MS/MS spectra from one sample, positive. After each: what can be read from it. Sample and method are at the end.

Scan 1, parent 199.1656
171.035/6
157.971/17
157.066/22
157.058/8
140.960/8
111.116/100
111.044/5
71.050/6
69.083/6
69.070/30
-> No confident formula. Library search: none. Retention 1157 s.

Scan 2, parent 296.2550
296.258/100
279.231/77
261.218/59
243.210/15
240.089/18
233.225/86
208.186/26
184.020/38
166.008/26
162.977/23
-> Losses from the precursor: NH3 to 279.231, H2O + NH3 to 261.218. Tentative composition C18H34NO2+. This scan alone may not settle the call. Retention 1268 s.

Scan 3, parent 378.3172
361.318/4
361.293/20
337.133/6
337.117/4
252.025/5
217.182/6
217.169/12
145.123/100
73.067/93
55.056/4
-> Losses from the precursor: NH3 to 361.293. [M+NH4]+ of C20H40O5; best candidate, uncertain: 1,6,11,16,21-pentaoxacyclopentacosane, C1CCOCCCCOCCCCOCCCCOCCCCOC1. Confidence 0.51. Retention 1206 s.
Structure candidates, most likely first: 0.51 1,6,11,16,21-pentaoxacyclopentacosane, C1CCOCCCCOCCCCOCCCCOCCCCOC1 as [M+NH4]+ | 0.13 4-[4-[4-[4-(4-aminobutoxy)butoxy]butoxy]butoxy]butan-1-ol, NCCCCOCCCCOCCCCOCCCCOCCCCO as [M+H]+ | 0.36 not listed

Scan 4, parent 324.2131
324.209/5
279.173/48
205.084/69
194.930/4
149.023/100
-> Tentative composition C18H30NO4+. This scan alone may not settle the call. Retention 1325 s.

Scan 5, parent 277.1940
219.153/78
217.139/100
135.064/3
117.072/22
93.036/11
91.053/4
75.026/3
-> Formula candidates: C13H29N2O2S+, score 0.55. Top candidate: [M+H]+ of C13H28N2O2S. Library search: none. Retention 1166 s.

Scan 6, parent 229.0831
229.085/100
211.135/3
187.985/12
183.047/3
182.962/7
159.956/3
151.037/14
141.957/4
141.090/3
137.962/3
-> Losses from the precursor: C6H6 to 151.037. Tentative composition C12H14NaO3+. Retention 1241 s.

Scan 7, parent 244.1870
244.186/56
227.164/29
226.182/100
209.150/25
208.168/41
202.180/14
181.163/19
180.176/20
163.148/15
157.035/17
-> Losses from the precursor: H2O + NH3 to 209.150, 2 H2O to 208.168. No confident formula. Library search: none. Retention 1467 s.

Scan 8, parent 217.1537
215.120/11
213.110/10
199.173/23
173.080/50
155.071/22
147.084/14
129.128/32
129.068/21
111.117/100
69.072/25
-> Ion C13H22NaO+, likely [M+Na]+ of C13H22O; structure open. This ion alone may not settle the call. Confidence 0.75. Retention 1163 s.

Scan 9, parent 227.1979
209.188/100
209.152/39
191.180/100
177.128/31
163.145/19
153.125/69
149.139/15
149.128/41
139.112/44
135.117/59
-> Losses from the precursor: H2O to 209.188. Fragments: 209.188 C14H25O+, 191.180 C14H23+, 139.112 C9H15O+. Ion C14H27O2+, likely [M+H]+ of C14H26O2; structure open. Retention 1338 s.

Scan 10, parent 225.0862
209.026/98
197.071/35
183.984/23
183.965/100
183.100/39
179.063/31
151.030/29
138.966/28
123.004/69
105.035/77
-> No confident formula. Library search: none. Retention 1326 s.

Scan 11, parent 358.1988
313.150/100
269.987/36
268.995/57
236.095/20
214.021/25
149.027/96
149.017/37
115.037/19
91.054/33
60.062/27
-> Tentative composition C21H28NO4+. This scan alone may not settle the call. Retention 1346 s.

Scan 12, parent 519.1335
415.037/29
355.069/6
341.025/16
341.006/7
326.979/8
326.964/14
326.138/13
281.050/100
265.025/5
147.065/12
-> Likely siloxane background ion. Confidence 0.95. Retention 1145 s.

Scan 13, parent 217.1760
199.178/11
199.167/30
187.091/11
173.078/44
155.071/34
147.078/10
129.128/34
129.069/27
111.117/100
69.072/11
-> Losses from the precursor: H2O to 199.167. By mass alone: 111.117 C8H15+, 69.072 C5H9+. No confident formula. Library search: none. Retention 1166 s.

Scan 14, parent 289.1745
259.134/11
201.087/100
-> Tentative composition C16H26NaO3+. This ion alone may not settle the call. Confidence 0.70. Retention 1249 s.

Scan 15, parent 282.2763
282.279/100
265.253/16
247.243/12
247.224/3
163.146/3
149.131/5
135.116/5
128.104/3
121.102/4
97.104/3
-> Peaks explained: 265.253 C18H33O+, 247.243 C18H31+. Tentative composition C18H36NO+. Confidence 0.86. Retention 1415 s.

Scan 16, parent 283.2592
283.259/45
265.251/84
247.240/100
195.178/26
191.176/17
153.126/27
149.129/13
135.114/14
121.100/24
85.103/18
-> Losses from the precursor: H2O to 265.251, 2 H2O to 247.240. The ion is C18H35O2+. This scan alone may not settle the call. Confidence 0.96. Retention 1480 s.

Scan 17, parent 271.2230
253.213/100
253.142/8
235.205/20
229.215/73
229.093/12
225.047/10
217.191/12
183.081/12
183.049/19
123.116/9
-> Losses from the precursor: H2O to 253.213, 2 H2O to 235.205, C2H2O to 229.215, 3 H2O to 217.191. Tentative composition C16H31O3+. This scan alone may not settle the call. Retention 1259 s.

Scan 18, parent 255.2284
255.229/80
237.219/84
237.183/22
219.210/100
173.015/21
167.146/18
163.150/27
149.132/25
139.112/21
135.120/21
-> Losses from the precursor: H2O to 237.219. No confident formula. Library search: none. Retention 1420 s.

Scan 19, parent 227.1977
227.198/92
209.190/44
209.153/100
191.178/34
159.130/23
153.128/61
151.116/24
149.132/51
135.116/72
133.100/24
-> Losses from the precursor: H2O to 209.190, 2 H2O to 191.178. Ion C14H27O2+, likely [M+H]+ of C14H26O2; structure open. Retention 1250 s.

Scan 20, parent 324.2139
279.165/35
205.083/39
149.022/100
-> Ion C18H30NO4+, likely [M+NH4]+ of C18H26O4; structure open. Class: Benzene and substituted derivatives. This scan alone may not settle the call. Confidence 0.90. Retention 1335 s.

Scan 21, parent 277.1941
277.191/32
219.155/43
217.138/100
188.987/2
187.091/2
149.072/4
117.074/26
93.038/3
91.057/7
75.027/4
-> Formula candidates: C13H29N2O2S+, score 0.54. Top candidate: [M+H]+ of C13H28N2O2S. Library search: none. Retention 1157 s.

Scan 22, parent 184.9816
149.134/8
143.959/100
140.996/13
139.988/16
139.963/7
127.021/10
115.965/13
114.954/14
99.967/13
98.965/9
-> Likely inorganic or metal-containing ion. Confidence 0.80. Retention 1164 s.

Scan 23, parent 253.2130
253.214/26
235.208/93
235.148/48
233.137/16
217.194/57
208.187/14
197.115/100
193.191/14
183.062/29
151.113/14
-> Losses from the precursor: 2 H2O to 217.194, C2H4O2 to 193.191. Tentative composition C16H29O2+. This scan alone may not settle the call. Retention 1232 s.

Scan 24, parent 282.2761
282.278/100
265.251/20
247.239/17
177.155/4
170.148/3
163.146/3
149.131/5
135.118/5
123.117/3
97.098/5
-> Losses from the precursor: NH3 to 265.251, H2O + NH3 to 247.239. A weak lead: FA 18:1 amide, C18H35NO, [M+H]+. Confidence 0.58. Retention 1418 s.

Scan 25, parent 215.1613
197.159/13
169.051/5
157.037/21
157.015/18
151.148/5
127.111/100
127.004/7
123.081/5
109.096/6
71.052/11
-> The ion is C12H23O3+. This scan alone may not settle the call. Confidence 0.94. Retention 1175 s.
Structure candidates for C12H22O3 [M+H]+, most likely first: 0.15 (3-methyloxiran-2-yl)methyl octanoate, CCCCCCCC(=O)OCC1OC1C | 0.85 not listed

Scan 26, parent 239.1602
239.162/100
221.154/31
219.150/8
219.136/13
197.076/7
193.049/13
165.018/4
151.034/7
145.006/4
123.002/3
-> Tentative composition C12H24NaO3+. This ion alone may not settle the call. Retention 1162 s.

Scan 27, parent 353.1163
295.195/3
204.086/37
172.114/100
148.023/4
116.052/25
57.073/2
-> Formula candidates: C16H21N2O5S+, score 0.22. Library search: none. Retention 1484 s.

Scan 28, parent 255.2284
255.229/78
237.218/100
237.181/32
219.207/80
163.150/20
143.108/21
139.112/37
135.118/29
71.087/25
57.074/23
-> Losses from the precursor: H2O to 237.218, 2 H2O to 219.207. No confident formula. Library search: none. Retention 1417 s.

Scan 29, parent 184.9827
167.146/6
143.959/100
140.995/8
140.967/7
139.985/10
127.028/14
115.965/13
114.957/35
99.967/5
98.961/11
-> Likely inorganic or metal-containing ion. Confidence 0.80. Retention 1146 s.

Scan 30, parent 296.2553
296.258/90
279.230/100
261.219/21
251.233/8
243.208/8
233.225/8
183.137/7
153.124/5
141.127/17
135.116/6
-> Losses from the precursor: NH3 to 279.230, H2O + NH3 to 261.219. The ion is C18H34NO2+. This scan alone may not settle the call. Confidence 0.93. Retention 1257 s.

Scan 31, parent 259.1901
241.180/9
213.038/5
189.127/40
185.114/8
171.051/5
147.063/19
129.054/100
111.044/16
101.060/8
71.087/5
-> [M+H]+ of C14H26O4; probably Mono(2-ethylhexyl) adipate, CCCCC(CC)COC(=O)CCCCC(=O)O or a near isomer. This scan alone may not settle the call. Confidence 0.75. Retention 1217 s.
Structure candidates for C14H26O4 [M+H]+, most likely first: 0.36 Mono(2-ethylhexyl) adipate, CCCCC(CC)COC(=O)CCCCC(=O)O | 0.04 Diisobutyl adipate, CC(C)COC(=O)CCCCC(=O)OCC(C)C | 0.60 not listed

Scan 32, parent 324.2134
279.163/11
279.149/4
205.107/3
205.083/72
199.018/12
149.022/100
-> Ion C18H30NO4+, likely [M+NH4]+ of C18H26O4; structure open. Class: Benzene and substituted derivatives. This scan alone may not settle the call. Confidence 0.90. Retention 1338 s.

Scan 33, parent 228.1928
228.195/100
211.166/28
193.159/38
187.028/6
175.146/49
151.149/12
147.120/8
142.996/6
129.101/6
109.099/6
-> Losses from the precursor: NH3 to 211.166. The ion is C13H26NO2+. This scan alone may not settle the call. Retention 1480 s.

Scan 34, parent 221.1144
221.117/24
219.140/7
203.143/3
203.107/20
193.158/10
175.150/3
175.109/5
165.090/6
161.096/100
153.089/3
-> Ion C13H17O3+, likely [M+H]+ of C13H16O3; structure open. This scan alone may not settle the call. Confidence 0.70. Retention 1311 s.

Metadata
Acquired on: TripleTOF 5600
Study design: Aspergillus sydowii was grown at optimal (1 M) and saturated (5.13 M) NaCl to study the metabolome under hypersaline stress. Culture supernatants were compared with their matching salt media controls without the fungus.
Run details: method: TripleTOF 5600+ positive, Phenyl-Hexyl nanoLC; run type: blank
Title: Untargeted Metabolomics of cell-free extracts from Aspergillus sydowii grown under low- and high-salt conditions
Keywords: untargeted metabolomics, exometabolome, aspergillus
